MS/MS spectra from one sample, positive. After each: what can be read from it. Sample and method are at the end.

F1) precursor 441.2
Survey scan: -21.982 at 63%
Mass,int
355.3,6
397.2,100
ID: Best ion formula, uncertain: C19H30NaO10+. This spectrum alone may not be enough to confirm it. Elutes at 3030 s. CE 35.

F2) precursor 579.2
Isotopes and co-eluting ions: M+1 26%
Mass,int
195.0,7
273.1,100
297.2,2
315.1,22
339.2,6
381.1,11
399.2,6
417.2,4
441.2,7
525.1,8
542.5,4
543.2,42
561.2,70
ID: Best ion formula, uncertain: C27H31O14+. This spectrum alone may not be enough to confirm it. Elutes at 3033 s. CE 35.

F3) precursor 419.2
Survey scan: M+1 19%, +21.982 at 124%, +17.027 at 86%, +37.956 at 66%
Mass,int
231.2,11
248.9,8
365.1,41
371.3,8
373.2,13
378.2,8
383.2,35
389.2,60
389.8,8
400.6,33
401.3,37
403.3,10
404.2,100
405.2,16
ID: Best ion formula, uncertain: C19H31O10+. This spectrum alone may not be enough to confirm it. Elutes at 3034 s. CE 35.

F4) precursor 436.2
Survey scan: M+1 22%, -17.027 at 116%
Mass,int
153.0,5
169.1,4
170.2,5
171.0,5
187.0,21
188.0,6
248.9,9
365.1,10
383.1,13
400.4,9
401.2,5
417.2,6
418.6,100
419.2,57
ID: Best ion formula, uncertain: C19H34NO10+. This spectrum alone may not be enough to confirm it. Elutes at 3034 s. CE 35.

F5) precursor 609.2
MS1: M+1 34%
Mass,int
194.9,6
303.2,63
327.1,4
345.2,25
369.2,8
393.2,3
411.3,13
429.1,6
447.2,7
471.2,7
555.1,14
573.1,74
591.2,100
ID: Best ion formula, uncertain: C28H33O15+. This spectrum alone may not be enough to confirm it. Elutes at 3049 s. CE 35.

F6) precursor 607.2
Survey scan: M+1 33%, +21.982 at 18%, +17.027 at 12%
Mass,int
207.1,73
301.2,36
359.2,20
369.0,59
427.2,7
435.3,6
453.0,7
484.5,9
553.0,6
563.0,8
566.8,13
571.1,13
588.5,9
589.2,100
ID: Best ion formula, uncertain: C30H39O13+. This spectrum alone may not be enough to confirm it. Elutes at 3068 s. CE 35.

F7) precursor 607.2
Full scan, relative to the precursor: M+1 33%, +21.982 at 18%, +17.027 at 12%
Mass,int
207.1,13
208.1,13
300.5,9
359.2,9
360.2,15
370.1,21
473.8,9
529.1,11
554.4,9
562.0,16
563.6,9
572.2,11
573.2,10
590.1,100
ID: Best ion formula, uncertain: C30H39O13+. This spectrum alone may not be enough to confirm it. Elutes at 3069 s. CE 35.

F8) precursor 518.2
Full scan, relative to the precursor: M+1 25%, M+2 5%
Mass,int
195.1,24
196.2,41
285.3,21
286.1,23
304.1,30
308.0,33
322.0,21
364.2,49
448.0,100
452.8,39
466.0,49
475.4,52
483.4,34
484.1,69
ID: Best ion formula, uncertain: C23H36NO12+. This spectrum alone may not be enough to confirm it. Elutes at 3085 s. CE 35.

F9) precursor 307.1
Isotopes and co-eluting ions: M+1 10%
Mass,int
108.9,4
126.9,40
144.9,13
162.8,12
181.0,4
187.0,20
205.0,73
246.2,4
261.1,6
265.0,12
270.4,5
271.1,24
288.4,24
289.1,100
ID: Best ion formula, uncertain: C12H19O9+. This spectrum alone may not be enough to confirm it. Elutes at 3088 s. CE 35.

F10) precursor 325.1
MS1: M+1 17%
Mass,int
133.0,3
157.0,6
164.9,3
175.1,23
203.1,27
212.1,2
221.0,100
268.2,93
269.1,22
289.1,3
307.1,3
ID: Best ion formula, uncertain: C16H21O7+. This spectrum alone may not be enough to confirm it. Elutes at 3094 s. CE 35.

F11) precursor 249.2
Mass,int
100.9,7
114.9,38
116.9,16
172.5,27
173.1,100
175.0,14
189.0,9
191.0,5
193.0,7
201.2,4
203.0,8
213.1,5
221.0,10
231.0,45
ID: Best ion formula, uncertain: C13H29O4+. This spectrum alone may not be enough to confirm it. Elutes at 3144 s. CE 35.

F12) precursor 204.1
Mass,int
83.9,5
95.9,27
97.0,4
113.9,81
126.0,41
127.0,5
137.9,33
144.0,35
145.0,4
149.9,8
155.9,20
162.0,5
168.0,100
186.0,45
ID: Best ion formula, uncertain: C8H14NO5+. This spectrum alone may not be enough to confirm it. Elutes at 3151 s. CE 35.

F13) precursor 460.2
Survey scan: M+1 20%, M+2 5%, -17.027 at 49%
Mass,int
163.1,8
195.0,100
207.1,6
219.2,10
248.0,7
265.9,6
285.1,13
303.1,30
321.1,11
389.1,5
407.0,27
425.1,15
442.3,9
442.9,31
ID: Best ion formula, uncertain: C20H30NO11+. This spectrum alone may not be enough to confirm it. Elutes at 3171 s. CE 35.

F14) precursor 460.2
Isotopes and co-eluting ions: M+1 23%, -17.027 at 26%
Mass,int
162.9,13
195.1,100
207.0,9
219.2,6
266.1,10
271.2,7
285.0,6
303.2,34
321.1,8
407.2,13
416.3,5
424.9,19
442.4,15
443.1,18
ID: Best ion formula, uncertain: C20H30NO11+. This spectrum alone may not be enough to confirm it. (p = 0.54). Elutes at 3180 s. CE 35.

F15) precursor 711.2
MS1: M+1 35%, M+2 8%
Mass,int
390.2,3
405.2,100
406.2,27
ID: Best ion formula, uncertain: C32H39O18+. This spectrum alone may not be enough to confirm it. (p = 0.70). Elutes at 3185 s. CE 35.

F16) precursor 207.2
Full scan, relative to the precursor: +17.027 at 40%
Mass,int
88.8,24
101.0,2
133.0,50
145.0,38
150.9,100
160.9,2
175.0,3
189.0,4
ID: Best ion formula, uncertain: C10H23O4+. This spectrum alone may not be enough to confirm it. Elutes at 3191 s. CE 35.

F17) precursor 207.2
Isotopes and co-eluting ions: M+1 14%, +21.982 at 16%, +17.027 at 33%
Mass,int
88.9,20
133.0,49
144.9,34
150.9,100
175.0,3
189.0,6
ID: Best ion formula, uncertain: C10H23O4+. This spectrum alone may not be enough to confirm it. Elutes at 3199 s. CE 35.

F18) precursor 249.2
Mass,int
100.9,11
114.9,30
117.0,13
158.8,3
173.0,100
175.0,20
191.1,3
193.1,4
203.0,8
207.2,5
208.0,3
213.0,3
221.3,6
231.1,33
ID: Best ion formula, uncertain: C13H29O4+. This spectrum alone may not be enough to confirm it. Elutes at 3207 s. CE 35.

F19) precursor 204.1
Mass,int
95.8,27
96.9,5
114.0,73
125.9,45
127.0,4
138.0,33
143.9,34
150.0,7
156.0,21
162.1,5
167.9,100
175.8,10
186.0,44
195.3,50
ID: Best ion formula, uncertain: C8H14NO5+. This spectrum alone may not be enough to confirm it. Elutes at 3210 s. CE 35.

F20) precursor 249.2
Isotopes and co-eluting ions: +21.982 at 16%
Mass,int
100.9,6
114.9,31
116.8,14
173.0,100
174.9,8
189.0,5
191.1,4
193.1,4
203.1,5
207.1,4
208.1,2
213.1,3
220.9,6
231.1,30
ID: Best ion formula, uncertain: C13H29O4+. This spectrum alone may not be enough to confirm it. Elutes at 3272 s. CE 35.

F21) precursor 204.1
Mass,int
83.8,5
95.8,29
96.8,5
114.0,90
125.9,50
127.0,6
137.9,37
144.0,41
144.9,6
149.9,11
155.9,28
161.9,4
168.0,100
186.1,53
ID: Best ion formula, uncertain: C8H14NO5+. This spectrum alone may not be enough to confirm it. Elutes at 3277 s. CE 35.

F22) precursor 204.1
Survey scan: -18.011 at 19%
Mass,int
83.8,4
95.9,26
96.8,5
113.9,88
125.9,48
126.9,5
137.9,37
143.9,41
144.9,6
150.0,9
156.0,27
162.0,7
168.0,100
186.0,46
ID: Best ion formula, uncertain: C8H14NO5+. This spectrum alone may not be enough to confirm it. Elutes at 3284 s. CE 35.

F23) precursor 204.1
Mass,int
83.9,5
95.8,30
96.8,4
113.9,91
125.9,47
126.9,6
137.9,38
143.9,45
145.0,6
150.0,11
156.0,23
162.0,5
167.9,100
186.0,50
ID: Best ion formula, uncertain: C8H14NO5+. This spectrum alone may not be enough to confirm it. Elutes at 3295 s. CE 35.

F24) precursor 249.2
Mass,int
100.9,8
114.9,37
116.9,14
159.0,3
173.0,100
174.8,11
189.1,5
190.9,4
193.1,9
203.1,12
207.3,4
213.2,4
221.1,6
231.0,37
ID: Best ion formula, uncertain: C13H29O4+. This spectrum alone may not be enough to confirm it. Elutes at 3297 s. CE 35.

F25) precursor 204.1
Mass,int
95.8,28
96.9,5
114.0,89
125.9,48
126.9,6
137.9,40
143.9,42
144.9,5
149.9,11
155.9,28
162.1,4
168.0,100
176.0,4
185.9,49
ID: Best ion formula, uncertain: C8H14NO5+. This spectrum alone may not be enough to confirm it. Elutes at 3315 s. CE 35.

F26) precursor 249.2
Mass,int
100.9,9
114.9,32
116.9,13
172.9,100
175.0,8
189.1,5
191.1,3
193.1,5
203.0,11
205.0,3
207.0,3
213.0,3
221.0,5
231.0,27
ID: Best ion formula, uncertain: C13H29O4+. This spectrum alone may not be enough to confirm it. Elutes at 3331 s. CE 35.

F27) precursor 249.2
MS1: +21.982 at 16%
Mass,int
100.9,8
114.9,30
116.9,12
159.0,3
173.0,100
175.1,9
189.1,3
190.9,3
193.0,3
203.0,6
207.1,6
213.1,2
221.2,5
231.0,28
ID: Best ion formula, uncertain: C13H29O4+. This spectrum alone may not be enough to confirm it. Elutes at 3384 s. CE 35.

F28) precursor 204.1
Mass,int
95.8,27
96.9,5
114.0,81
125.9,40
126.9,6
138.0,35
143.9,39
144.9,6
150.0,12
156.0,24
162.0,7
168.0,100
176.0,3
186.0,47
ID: Best ion formula, uncertain: C8H14NO5+. This spectrum alone may not be enough to confirm it. Elutes at 3389 s. CE 35.

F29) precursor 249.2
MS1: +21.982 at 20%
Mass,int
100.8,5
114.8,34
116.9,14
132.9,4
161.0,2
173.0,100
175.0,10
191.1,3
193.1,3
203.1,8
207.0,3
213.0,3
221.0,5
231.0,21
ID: Best ion formula, uncertain: C13H29O4+. This spectrum alone may not be enough to confirm it. Elutes at 3394 s. CE 35.

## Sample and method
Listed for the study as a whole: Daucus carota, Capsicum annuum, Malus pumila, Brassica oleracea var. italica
Acquired on: LTQ-FT (Thermo Fisher Scientific)
Sample metadata: organism: Citrus unshiu; isolate: KDRI2022_SE62_KP010; tissue: peeled fruit
Study: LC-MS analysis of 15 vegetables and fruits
